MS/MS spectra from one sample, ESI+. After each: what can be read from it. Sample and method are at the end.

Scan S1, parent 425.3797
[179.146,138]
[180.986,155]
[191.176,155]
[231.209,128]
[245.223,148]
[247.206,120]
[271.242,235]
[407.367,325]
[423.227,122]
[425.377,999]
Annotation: Ion formula probably C30H49O+. It comes off at 6.5 min.

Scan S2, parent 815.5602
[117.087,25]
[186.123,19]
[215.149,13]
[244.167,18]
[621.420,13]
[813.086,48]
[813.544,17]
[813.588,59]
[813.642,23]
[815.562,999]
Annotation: Ion formula probably C46H81NaO8P+. Another ion of the same compound would help confirm this. It comes off at 6.4 min.

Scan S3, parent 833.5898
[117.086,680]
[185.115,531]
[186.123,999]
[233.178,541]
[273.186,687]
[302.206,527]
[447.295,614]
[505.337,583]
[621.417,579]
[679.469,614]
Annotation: A weak lead: PC 40:7, C48H82NO8P, [M+H]+. The selected precursor is its M+1 isotope peak. Confidence 0.59. It comes off at 6.5 min.

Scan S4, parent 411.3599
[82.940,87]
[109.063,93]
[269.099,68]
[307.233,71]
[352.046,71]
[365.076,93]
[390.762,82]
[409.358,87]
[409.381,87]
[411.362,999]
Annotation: Ion formula probably C29H47O+. A better scan would help confirm this. It comes off at 6.6 min.

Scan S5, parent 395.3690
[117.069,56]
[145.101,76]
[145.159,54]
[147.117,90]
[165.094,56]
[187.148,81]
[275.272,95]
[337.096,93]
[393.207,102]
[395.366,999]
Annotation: Ion formula probably C29H47+. A better scan would help confirm this. It comes off at 6.7 min.

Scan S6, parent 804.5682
[117.088,612]
[175.132,743] C9H19O3+
[186.122,999] C8H16N3O2+
[233.175,622]
[244.167,620] C16H22NO+
[273.187,658]
[505.332,741]
[563.377,538] C28H56N2O7P+
[800.541,900]
[801.038,886]
Annotation: Ion formula probably C45H79N3O7P+. Another ion of the same compound would help confirm this. Confidence 0.52. It comes off at 6.4 min.

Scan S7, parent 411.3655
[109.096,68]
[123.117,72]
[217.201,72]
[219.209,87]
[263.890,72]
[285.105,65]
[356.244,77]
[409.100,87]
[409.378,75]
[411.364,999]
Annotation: Ion formula probably C29H47O+. A better scan would help confirm this. It comes off at 6.6 min.

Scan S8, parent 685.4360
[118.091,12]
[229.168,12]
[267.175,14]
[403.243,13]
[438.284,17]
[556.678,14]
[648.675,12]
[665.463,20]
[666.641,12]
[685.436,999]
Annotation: Ion formula C42H63NaO4P+; adduct and structure open. Another ion of the same compound would help confirm this. It comes off at 6.4 min.

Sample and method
Species: Homo sapiens
MS platform: maXis
Material: skin
Clinical group: healthy
Data set: DrugMetabolism
